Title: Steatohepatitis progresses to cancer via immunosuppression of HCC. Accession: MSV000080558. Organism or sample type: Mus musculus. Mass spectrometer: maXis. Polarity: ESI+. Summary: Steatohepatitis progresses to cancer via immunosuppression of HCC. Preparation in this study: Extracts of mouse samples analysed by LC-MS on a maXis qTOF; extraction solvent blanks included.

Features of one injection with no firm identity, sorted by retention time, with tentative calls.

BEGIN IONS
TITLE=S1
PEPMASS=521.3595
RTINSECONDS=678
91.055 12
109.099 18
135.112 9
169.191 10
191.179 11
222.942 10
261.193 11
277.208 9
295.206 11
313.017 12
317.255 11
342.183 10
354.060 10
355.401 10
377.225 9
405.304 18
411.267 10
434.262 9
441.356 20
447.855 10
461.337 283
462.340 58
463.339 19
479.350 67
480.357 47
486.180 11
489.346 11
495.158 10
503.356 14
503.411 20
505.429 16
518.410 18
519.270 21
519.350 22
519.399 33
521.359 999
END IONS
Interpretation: Likely formula C32H50O4 ([M+Na]+, ion C32H50NaO4+). A better scan would help confirm this.
Peaks:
91.055: C7H7+
461.337: C30H46NaO2+ (C2H4O2 lost)
521.359: C32H50NaO4+ precursor

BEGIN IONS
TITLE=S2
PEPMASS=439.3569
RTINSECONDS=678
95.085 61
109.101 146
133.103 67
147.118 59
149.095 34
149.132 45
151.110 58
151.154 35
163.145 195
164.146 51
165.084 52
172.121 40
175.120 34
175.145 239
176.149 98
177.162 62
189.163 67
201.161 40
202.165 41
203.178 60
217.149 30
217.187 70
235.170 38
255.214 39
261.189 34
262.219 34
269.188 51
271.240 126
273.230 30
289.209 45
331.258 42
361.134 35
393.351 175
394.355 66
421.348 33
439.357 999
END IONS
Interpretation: Best ion formula, uncertain: C30H47O2+.
Peaks:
95.085: C7H11+
109.101: C8H13+
149.095: C10H13O+
149.132: C11H17+
151.110: C10H15O+
175.145: C13H19+
177.162: C13H21+
189.163: C14H21+
201.161: C15H21+
203.178: C15H23+
235.170: C15H23O2+
269.188: C19H25O+
271.240: C20H31+
331.258: C22H35O2+
393.351: C29H45+ (CH2O2 lost)
421.348: C30H45O+ (H2O lost)
439.357: C30H47O2+ precursor

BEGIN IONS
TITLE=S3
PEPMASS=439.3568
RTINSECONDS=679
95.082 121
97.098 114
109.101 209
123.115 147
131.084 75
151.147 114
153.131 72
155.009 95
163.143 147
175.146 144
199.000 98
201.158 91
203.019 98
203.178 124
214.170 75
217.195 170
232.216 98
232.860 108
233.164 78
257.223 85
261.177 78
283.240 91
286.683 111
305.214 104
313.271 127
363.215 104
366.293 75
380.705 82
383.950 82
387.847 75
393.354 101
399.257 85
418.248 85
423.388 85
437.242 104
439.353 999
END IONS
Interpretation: Best ion formula, uncertain: C30H47O2+.

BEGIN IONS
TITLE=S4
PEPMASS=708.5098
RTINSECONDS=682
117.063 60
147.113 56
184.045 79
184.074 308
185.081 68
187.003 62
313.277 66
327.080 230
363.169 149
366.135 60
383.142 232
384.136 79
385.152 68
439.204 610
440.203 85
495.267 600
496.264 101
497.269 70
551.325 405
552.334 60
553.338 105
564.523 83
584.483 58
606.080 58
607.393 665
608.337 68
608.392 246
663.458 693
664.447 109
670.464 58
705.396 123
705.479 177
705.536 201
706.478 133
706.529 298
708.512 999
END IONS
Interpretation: Best ion formula, uncertain: C37H75NO9P+. A better scan would help confirm this.
Candidates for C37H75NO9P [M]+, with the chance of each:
CCCCCCCCCCCCCCCC(=O)OCC(COP(=O)(O)OCC[N+](C)(C)C)OC(=O)CCCCCCCCCCCOC (11%)
not listed (89%)
Peaks:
439.204: C19H36O9P+
440.203: C18H35NO9P+
495.267: C23H44O9P+
496.264: C22H43NO9P+
551.325: C27H52O9P+
607.393: C31H60O9P+
608.392: C30H59NO9P+
663.458: C35H68O9P+ (C2H7N lost)
664.447: C34H67NO9P+ (C3H8 lost)
708.512: C37H75NO9P+ precursor

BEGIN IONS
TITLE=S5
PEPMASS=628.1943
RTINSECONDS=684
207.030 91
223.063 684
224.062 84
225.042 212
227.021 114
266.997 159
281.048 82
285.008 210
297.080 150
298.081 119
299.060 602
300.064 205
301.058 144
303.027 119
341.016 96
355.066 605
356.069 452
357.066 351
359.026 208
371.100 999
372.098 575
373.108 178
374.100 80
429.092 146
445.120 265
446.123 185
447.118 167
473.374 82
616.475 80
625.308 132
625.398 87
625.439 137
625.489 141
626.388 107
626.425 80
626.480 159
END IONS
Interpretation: Likely siloxane background ion.

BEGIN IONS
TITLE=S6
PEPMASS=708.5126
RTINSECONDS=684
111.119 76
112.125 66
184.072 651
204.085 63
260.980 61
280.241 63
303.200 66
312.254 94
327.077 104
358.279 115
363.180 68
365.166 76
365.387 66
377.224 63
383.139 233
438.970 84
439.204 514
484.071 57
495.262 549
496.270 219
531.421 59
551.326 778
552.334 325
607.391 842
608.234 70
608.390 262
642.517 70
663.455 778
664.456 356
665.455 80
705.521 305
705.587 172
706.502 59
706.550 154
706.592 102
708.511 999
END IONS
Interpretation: Best ion formula, uncertain: C37H75NO9P+. A better scan would help confirm this.
Candidates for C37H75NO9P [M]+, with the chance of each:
CCCCCCCCCCCCCCCC(=O)OCC(COP(=O)(O)OCC[N+](C)(C)C)OC(=O)CCCCCCCCCCCOC (13%)
not listed (87%)
Peaks:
184.072: C5H15NO4P+
204.085: C8H14NO5+
312.254: C18H34NO3+
439.204: C19H36O9P+
496.270: C22H43NO9P+
551.326: C27H52O9P+
607.391: C31H60O9P+
608.390: C30H59NO9P+
663.455: C35H68O9P+ (C2H7N lost)
708.511: C37H75NO9P+ precursor

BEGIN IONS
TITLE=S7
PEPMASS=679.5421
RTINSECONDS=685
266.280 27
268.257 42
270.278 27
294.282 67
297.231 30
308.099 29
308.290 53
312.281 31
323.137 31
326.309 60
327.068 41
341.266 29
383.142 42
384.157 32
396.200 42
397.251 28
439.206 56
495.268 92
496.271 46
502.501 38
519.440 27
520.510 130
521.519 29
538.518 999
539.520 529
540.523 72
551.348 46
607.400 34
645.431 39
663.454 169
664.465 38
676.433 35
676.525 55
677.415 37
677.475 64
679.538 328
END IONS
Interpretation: Probably PE-Cer 34:0;O3, C36H75N2O7P, as [M+H]+.
Peaks:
308.290: C20H38NO+
538.518: C34H68NO3+
679.538: C36H76N2O7P+ precursor

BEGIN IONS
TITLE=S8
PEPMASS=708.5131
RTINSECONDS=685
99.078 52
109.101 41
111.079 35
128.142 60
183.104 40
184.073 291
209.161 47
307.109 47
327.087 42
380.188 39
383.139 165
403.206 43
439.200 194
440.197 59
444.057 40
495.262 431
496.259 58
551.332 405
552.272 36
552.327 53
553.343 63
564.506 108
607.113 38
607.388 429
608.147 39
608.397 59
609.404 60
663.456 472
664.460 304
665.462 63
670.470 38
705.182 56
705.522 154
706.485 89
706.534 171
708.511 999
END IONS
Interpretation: Best ion formula, uncertain: C37H75NO9P+. A better scan would help confirm this.
Candidates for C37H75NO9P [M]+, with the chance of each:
CCCCCCCCCCCCCCCC(=O)OCC(COP(=O)(O)OCC[N+](C)(C)C)OC(=O)CCCCCCCCCCCOC (13%)
not listed (87%)
Peaks:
109.101: C8H13+
111.079: C7H11O+
128.142: C8H18N+
403.206: C16H36O9P+
440.197: C18H35NO9P+
496.259: C22H43NO9P+
551.332: C27H52O9P+
552.327: C26H51NO9P+
553.343: C27H54O9P+
564.506: C32H71NO4P+
607.388: C31H60O9P+
609.404: C31H62O9P+ (C6H13N lost)
663.456: C35H68O9P+ (C2H7N lost)
708.511: C37H75NO9P+ precursor

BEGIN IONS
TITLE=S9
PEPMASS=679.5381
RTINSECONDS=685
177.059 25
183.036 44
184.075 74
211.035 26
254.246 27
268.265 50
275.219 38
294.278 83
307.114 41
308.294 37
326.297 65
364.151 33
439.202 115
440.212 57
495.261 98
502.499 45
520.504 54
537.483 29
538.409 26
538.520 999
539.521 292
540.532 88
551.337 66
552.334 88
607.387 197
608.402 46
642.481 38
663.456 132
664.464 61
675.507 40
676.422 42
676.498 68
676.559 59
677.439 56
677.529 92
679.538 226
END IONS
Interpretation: Best ion formula, uncertain: C36H76N2O7P+.
Peaks:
184.075: C12H10NO+
268.265: C17H34NO+
294.278: C19H36NO+
502.499: C34H64NO+
520.504: C34H66NO2+
540.532: C34H70NO3+
679.538: C36H76N2O7P+ precursor

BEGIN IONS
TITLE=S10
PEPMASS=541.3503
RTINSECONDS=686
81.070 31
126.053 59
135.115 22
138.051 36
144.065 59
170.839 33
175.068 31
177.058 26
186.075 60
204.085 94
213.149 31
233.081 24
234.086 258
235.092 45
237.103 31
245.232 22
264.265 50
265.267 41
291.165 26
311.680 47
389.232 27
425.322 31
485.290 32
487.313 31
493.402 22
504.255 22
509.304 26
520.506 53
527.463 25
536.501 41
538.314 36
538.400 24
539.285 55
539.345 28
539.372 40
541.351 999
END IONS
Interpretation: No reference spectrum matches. No confident formula. Neutral losses: C4H8 to 485.290. Fragments with one fitting formula: 81.070 C6H9+.

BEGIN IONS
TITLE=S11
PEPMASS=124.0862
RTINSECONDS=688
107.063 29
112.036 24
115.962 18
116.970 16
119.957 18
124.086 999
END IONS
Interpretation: Best ion formula, uncertain: C6H10N3+. A better scan would help confirm this.

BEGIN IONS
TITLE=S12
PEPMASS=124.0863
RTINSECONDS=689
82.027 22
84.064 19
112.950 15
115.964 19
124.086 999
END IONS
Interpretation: Ion formula C6H10N3+; adduct and structure open. A better scan would help confirm this.

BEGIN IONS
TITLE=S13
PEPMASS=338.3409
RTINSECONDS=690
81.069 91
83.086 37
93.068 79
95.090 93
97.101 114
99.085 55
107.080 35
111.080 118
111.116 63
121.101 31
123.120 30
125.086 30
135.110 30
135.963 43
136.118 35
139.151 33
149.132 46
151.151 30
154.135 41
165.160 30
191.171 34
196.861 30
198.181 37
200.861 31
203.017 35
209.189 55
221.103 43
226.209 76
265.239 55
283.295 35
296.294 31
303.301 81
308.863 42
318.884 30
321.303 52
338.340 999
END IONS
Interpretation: Best ion formula, uncertain: C22H44NO+.

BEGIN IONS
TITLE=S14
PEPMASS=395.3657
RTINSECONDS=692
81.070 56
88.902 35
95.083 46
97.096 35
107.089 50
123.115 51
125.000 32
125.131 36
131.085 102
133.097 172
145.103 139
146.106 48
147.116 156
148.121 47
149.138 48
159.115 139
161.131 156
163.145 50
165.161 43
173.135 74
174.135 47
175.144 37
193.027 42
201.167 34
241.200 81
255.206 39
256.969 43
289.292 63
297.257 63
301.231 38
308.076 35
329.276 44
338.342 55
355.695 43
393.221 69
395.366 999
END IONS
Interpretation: Best ion formula, uncertain: C29H47+.

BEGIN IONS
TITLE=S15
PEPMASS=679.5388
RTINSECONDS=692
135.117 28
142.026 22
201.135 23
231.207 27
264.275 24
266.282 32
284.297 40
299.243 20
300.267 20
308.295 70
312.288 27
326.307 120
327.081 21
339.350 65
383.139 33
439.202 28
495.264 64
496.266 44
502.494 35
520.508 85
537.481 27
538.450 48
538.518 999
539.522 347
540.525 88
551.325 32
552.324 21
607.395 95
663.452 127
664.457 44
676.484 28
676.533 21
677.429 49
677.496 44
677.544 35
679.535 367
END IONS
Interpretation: Probably PE-Cer 34:0;O3, C36H75N2O7P, as [M+H]+.
Peaks:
308.295: C20H38NO+
520.508: C34H66NO2+
538.518: C34H68NO3+
679.535: C36H76N2O7P+ precursor

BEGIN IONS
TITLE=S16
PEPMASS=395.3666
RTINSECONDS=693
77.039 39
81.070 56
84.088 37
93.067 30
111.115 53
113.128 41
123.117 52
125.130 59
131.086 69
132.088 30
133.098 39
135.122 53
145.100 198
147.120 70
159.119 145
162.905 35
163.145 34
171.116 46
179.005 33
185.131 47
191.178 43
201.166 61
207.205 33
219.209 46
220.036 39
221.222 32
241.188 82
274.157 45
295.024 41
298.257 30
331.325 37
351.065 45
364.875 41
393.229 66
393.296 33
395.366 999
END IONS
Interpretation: Best ion formula, uncertain: C29H47+.
